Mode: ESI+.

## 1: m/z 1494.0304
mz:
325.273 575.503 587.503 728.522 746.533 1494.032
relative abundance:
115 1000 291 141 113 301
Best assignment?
The ion is C80H151O20P2+. This ion alone may not settle the call. Much of the strong signal is not assigned to this ion. RT 1118 s.

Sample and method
Source: Pleionea
Acquired on: impact II
Strain: CnH1-48
Medium: agar
Extract: Lyophilized
Title: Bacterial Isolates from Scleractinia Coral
